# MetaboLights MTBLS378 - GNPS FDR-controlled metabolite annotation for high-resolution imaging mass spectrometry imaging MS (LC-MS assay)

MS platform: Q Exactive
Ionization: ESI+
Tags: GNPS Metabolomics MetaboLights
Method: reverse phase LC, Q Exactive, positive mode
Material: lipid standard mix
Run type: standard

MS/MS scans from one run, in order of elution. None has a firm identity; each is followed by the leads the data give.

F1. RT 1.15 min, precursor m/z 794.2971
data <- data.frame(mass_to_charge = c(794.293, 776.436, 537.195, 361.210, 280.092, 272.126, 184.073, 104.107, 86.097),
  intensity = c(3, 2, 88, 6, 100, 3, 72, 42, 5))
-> By mass alone: 104.107 C5H14NO+, 86.097 C5H12N+. Often a marker: 104.107 (choline); isomers are possible.

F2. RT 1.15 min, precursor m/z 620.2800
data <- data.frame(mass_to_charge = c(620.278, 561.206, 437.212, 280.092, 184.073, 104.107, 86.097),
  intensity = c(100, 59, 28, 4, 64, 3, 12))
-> By mass alone: 104.107 C5H14NO+, 86.097 C5H12N+.

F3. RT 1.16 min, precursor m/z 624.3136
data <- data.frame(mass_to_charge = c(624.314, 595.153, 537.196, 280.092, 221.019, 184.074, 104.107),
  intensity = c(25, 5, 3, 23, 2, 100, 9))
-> Best ion formula, uncertain: C28H51NO12P+.
Annotated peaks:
  624.314 C28H51NO12P+ precursor
  104.107 C5H14NO+

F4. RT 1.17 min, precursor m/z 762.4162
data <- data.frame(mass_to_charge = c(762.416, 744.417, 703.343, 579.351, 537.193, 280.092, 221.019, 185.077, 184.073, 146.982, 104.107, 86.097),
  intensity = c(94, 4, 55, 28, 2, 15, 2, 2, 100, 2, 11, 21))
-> Losses from the precursor: C3H9N to 703.343. By mass alone: 104.107 C5H14NO+, 86.097 C5H12N+.

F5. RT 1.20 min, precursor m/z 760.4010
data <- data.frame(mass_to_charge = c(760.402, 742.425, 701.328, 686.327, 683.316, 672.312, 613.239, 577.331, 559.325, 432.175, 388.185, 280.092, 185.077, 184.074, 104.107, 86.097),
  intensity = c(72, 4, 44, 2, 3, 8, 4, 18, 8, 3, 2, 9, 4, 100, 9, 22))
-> Losses from the precursor: C3H9N to 701.328. By mass alone: 104.107 C5H14NO+, 86.097 C5H12N+.

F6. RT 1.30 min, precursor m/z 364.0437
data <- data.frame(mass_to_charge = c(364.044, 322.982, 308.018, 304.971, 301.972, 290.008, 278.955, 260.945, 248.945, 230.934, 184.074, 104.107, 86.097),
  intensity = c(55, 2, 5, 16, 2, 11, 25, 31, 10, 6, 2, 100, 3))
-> Losses from the precursor: C3H9N to 304.971. By mass alone: 104.107 C5H14NO+. Often a marker: 104.107 (choline); isomers are possible.

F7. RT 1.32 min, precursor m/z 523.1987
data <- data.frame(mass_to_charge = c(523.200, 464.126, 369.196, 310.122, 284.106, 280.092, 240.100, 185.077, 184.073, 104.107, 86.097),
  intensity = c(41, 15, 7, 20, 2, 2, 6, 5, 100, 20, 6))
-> Formula candidates: C25H32N4NaO5S+ 0.10. Losses from the precursor: C3H9N to 464.126. By mass alone: 104.107 C5H14NO+, 86.097 C5H12N+. Often a marker: 104.107 (choline); isomers are possible.

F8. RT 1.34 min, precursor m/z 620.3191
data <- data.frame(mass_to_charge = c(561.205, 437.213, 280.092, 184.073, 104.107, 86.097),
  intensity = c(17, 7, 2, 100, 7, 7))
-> By mass alone: 104.107 C5H14NO+, 86.097 C5H12N+.

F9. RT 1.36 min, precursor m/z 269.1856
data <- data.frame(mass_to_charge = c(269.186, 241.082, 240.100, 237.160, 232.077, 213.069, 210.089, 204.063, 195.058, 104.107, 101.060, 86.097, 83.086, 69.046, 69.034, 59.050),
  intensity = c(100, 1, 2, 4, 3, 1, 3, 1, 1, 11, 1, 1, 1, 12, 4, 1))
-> Losses from the precursor: CH4O to 237.160. By mass alone: 104.107 C5H14NO+, 101.060 C5H9O2+, 86.097 C5H12N+, 83.086 C6H11+. Often a marker: 104.107 (choline); isomers are possible.

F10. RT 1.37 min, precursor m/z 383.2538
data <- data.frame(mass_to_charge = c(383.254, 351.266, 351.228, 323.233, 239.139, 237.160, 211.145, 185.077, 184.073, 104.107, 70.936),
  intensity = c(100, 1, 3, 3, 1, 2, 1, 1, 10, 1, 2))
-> Losses from the precursor: CH4O to 351.228, C2H4O2 to 323.233. By mass alone: 104.107 C5H14NO+.

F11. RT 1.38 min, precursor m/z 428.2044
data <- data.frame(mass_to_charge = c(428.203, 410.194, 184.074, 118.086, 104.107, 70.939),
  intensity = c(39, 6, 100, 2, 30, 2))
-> Likely the lipid LPC 9:1;O2 (C17H34NO9P, [M+H]+).
Annotated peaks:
  428.203 C17H35NO9P+ precursor
  410.194 C17H33NO8P+ (loss of H2O)
  104.107 C5H14NO+

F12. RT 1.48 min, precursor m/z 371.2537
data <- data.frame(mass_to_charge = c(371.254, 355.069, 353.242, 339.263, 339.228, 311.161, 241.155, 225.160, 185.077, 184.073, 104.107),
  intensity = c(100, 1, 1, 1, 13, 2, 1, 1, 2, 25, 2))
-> Losses from the precursor: CH4O to 339.228. By mass alone: 104.107 C5H14NO+.

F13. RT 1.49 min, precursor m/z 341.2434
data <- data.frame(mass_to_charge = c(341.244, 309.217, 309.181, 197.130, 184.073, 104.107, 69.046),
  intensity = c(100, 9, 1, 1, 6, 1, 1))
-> Losses from the precursor: CH4O to 309.217. By mass alone: 104.107 C5H14NO+.

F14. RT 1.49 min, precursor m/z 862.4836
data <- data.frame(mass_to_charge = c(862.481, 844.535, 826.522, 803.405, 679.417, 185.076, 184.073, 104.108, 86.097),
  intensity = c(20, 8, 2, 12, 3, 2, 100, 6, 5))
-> By mass alone: 104.108 C5H14NO+, 86.097 C5H12N+.

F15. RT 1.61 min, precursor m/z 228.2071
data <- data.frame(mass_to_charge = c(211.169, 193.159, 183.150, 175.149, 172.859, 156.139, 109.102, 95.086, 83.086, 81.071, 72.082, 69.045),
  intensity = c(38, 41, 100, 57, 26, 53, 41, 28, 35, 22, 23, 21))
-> Losses from the precursor: C2H7N to 183.150. By mass alone: 156.139 C9H18NO+, 109.102 C8H13+, 95.086 C7H11+, 83.086 C6H11+, 81.071 C6H9+, 69.045 C3H5N2+.

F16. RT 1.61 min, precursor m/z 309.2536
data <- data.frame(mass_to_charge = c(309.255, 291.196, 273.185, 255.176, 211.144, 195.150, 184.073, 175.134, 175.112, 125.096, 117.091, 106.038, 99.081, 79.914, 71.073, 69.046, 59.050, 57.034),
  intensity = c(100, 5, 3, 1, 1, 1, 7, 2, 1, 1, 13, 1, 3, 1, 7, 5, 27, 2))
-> Likely formula C18H32N2O2 ([M+H]+, ion C18H33N2O2+). This scan alone may not settle the call.
Annotated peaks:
  309.255 C18H33N2O2+ precursor
  125.096 C8H13O+
  117.091 C6H13O2+
  99.081 C6H11O+
  69.046 C3H5N2+
  59.050 C3H7O+
  57.034 C3H5O+

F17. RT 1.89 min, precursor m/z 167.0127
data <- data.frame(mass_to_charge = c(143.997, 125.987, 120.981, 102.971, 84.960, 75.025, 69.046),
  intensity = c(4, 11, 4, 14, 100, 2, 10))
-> Likely calcium adduct ion: CaC5H7N2O2+.

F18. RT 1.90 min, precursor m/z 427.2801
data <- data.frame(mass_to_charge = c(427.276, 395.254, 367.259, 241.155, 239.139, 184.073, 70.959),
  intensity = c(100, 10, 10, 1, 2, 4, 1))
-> Losses from the precursor: CH4O to 395.254, C2H4O2 to 367.259.

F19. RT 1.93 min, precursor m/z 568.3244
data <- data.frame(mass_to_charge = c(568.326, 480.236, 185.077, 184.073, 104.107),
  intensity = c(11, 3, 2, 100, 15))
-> A weak lead: PC 18:1;O2, C26H50NO10P, [M+H]+.
Annotated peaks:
  568.326 C26H51NO10P+ precursor
  104.107 C5H14NO+
